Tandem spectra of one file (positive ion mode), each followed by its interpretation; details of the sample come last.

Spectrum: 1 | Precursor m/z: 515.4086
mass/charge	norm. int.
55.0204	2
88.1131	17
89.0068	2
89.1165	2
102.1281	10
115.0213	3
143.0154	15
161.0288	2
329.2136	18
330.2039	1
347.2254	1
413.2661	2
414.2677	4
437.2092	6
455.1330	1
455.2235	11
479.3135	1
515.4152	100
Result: Fragments with one fitting formula: 102.1281 C6H16N+. No formula scored well. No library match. Retention 766 s.

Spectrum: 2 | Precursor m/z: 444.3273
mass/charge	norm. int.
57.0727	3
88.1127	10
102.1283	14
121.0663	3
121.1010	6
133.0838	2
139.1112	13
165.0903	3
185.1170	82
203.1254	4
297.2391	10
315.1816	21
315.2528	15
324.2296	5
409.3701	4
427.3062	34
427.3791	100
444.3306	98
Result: Fragments with one fitting formula: 121.1010 C9H13+, 102.1283 C6H16N+, 88.1127 C5H14N+. No formula scored well. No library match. Retention 827 s.

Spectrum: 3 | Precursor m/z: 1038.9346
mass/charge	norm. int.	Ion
287.2349	1
599.4966	1
625.5103	1
627.5322	3	C41H71O4+
653.5453	2
689.6375	2
692.6617	2
693.6655	2
715.6537	2
717.6736	11	C47H89O4+
737.6364	3
739.6529	1
741.6718	2
765.6714	1
980.8719	1	C64H116O6+•
985.7561	1
1021.9114	7	C67H121O6+ loss of NH3
1038.9390	100	C67H124NO6+ (precursor)
Result: Tentative composition C67H124NO6+. Retention 687 s.

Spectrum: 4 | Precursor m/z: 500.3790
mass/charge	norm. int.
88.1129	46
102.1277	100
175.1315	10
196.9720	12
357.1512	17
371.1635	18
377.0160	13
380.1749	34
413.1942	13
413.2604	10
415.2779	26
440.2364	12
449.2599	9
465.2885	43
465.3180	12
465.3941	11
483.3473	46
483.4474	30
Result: Fragments with one fitting formula: 102.1277 C6H16N+, 88.1129 C5H14N+. No formula scored well. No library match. Retention 959 s.

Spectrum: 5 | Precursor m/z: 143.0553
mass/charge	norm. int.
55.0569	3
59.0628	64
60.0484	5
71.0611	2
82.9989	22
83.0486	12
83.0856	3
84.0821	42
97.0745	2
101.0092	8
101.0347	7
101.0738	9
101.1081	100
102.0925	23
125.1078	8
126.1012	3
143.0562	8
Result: Fragments with one fitting formula: 101.0347 C3H5N2O2+. No formula scored well. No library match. Retention 1098 s.

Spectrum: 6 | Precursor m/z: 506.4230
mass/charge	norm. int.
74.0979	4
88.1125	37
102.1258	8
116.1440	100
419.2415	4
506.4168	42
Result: Fragments with one fitting formula: 116.1440 C7H18N+, 88.1125 C5H14N+. Candidate ion formulas, none certain: C28H60NO4S+ 0.10. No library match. Retention 591 s.

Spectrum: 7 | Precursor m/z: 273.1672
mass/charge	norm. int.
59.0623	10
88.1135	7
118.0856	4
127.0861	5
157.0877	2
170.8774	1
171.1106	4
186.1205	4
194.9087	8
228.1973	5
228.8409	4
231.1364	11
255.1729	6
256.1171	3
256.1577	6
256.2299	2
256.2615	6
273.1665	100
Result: No formula scored well. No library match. Retention 1175 s.

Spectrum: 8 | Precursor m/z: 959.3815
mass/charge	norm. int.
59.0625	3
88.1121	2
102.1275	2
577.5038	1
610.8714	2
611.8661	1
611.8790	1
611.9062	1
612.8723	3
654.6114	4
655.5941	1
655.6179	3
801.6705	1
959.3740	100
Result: Fragments with one fitting formula: 102.1275 C6H16N+, 88.1121 C5H14N+. No formula scored well. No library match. Retention 627 s.

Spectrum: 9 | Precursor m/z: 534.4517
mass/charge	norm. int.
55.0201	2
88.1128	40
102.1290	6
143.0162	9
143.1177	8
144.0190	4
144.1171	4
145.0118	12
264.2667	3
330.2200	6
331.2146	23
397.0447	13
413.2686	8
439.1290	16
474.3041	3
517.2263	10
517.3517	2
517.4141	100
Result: Fragments with one fitting formula: 88.1128 C5H14N+. Candidate ion formulas, none certain: C33H60NO4+ 0.11. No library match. Retention 853 s.

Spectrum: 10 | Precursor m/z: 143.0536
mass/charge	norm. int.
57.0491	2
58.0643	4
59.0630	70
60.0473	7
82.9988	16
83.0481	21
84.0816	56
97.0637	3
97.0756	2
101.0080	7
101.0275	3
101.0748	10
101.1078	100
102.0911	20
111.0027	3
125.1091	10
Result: No formula scored well. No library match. Retention 1076 s.

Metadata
Species: Rattus norvegicus
Sample metadata: material: plasma; sex: Male; method: RP LC-QTOF; treatment: untrained control; strain: high capacity runner (HCR); time: 14 week of age
Study: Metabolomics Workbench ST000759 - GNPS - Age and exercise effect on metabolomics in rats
